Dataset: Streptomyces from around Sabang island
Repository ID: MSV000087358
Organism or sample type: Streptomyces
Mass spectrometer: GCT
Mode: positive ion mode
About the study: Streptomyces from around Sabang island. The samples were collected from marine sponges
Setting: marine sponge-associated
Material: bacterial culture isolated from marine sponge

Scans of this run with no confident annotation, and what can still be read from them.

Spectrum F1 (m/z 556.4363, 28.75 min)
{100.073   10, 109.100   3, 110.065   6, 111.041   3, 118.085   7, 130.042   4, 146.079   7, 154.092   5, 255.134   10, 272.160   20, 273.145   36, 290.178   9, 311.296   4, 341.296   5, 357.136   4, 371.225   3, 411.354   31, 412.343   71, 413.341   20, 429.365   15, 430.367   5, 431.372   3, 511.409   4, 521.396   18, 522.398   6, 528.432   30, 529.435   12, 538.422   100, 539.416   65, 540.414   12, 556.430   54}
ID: Precursor loses H2O to 538.422, H2O + NH3 to 521.396.

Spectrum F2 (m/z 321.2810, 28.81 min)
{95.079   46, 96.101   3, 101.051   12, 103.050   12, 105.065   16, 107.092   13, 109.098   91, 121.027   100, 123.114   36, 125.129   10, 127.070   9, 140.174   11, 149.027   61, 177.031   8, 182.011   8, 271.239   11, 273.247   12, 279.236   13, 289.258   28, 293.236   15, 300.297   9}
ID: By mass alone: 105.065 C3H9N2O2+, 103.050 C3H7N2O2+.

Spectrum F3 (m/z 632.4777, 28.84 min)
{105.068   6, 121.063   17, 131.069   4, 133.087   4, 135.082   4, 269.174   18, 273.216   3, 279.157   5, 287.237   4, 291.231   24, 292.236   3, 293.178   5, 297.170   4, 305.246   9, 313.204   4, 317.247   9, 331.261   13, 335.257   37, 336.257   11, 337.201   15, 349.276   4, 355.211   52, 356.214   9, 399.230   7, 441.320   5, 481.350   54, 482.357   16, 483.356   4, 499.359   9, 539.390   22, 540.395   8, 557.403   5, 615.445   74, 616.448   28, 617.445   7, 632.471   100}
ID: Ion formula probably C34H66NO9+. Confidence 0.59.

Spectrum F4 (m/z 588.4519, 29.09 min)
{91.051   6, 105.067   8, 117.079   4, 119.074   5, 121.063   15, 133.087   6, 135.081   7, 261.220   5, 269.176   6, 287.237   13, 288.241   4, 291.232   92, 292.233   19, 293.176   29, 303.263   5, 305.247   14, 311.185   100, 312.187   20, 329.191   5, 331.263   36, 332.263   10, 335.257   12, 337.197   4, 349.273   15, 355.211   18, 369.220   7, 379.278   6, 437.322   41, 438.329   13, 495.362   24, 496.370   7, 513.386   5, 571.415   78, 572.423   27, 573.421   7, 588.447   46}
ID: C32H62NO8+; most likely C32H58O8 as [M+NH4]+. No structure assigned.

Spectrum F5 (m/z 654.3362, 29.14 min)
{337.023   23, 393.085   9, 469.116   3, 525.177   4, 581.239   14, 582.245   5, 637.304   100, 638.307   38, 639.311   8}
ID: Ion formula probably C33H54NO8P2+. This spectrum alone may not be enough to confirm it. Confidence 0.64.

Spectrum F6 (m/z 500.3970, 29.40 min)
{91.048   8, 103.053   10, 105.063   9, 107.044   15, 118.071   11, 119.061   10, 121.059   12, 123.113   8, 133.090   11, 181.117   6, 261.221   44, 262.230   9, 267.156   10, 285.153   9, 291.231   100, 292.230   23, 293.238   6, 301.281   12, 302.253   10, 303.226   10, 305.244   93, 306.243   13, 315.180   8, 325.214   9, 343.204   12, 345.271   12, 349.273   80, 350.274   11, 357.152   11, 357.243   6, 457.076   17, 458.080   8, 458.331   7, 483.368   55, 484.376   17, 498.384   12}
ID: Precursor loses NH3 to 483.368. Ion formula probably C28H54NO6+. Much of the strong signal is not assigned to this ion.

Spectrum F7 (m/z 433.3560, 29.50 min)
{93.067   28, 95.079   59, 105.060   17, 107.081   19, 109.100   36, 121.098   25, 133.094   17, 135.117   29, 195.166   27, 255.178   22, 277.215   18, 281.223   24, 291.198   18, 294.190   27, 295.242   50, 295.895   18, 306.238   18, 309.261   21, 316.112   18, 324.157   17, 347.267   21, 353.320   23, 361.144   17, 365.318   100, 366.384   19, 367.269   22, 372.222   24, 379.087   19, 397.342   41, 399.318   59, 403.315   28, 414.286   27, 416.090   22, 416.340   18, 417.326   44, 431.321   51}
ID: By mass alone: 135.117 C10H15+, 107.081 C3H11N2O2+.

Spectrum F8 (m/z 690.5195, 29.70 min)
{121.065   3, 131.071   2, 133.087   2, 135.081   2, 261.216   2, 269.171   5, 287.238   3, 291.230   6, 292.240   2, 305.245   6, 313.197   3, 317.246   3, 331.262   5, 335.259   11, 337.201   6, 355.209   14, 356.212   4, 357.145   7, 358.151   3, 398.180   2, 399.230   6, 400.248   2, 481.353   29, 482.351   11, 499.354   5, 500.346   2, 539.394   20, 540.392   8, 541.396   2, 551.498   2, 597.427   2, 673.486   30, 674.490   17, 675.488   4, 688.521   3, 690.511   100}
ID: Ion formula probably C37H72NO10+. Confidence 0.51.

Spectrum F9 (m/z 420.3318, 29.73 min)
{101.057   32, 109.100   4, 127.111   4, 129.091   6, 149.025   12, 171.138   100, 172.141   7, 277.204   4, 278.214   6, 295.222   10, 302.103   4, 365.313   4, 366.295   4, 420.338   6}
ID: Assigned ions: 171.138 C10H19O2+, 129.091 C7H13O2+, 127.111 C8H15O+. Ion formula probably C22H46NO6+. Confidence 0.59.
Candidates for C22H42O6 [M+NH4]+, with the chance of each: Triethylene glycol bis(2-ethylhexanoate), CCCCC(CC)C(=O)OCCOCCOCCOC(=O)C(CC)CCCC (30%) | not listed (70%)

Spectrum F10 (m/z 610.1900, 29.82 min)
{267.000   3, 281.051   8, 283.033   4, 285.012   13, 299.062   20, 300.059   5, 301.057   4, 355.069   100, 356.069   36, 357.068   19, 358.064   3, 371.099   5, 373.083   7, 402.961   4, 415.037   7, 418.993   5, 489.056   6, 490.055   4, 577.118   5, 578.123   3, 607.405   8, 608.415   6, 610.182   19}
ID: Reads as siloxane background ion. Confidence 0.95.

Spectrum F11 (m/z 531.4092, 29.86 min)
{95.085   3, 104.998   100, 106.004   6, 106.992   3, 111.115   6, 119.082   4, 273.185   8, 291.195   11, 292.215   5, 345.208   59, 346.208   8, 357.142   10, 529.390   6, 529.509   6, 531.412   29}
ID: Likely CCCCCCCCCCCCOC(=O)CCSCCC(=O)OCCCCCCC(O)CCCCC or a close isomer (C30H58O5S, [M+H]+). Likely class: Carboxylic acids and derivatives. Confidence 0.75.
Candidates for C30H58O5S [M+H]+, with the chance of each: CCCCCCCCCCCCOC(=O)CCSCCC(=O)OCCCCCCC(O)CCCCC (21%) | Didodecyl 3,3'-sulphinylbispropionate, CCCCCCCCCCCCOC(=O)CC[S+]([O-])CCC(=O)OCCCCCCCCCCCC (14%) | not listed (65%)

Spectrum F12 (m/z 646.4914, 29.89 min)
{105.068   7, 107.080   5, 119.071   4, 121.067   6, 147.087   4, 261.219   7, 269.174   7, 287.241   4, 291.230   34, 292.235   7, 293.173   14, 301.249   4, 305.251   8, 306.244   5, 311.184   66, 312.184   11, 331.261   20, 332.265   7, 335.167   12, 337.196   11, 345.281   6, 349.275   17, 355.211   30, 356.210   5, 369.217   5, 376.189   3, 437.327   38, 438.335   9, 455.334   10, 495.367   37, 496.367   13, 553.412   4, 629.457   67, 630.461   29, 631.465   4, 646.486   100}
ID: Assigned ions: 355.211 C19H31O6+, 311.184 C17H27O5+. Ion formula probably C35H68NO9+.

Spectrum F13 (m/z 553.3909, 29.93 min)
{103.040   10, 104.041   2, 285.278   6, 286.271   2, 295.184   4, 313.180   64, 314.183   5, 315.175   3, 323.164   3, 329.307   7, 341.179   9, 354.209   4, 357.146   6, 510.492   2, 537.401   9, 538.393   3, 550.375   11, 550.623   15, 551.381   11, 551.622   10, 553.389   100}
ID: [M+Na]+ of C30H58O5S; a weak lead is CCCCCCCCCCCCOC(=O)CCSCCC(=O)OCCCCCCC(O)CCCCC or something close to it. Another ion of the same compound would help confirm this. Confidence 0.68.

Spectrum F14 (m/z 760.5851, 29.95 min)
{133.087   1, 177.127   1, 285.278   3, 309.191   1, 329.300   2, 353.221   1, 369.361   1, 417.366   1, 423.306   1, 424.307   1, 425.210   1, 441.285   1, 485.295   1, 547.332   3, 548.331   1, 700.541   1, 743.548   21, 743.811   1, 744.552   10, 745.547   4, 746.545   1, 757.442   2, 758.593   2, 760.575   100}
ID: Ion formula probably C38H82NO13+. Confidence 0.84.

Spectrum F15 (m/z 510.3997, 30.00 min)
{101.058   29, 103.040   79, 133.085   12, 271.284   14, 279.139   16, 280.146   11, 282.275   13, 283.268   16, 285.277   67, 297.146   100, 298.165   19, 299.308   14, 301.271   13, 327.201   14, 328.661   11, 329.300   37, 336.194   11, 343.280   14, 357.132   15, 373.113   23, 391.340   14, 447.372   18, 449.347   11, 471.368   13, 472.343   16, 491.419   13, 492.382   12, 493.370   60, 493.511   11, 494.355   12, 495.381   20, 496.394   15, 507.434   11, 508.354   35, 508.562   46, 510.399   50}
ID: Precursor loses NH3 to 493.370. By mass alone: 103.040 C4H7O3+.
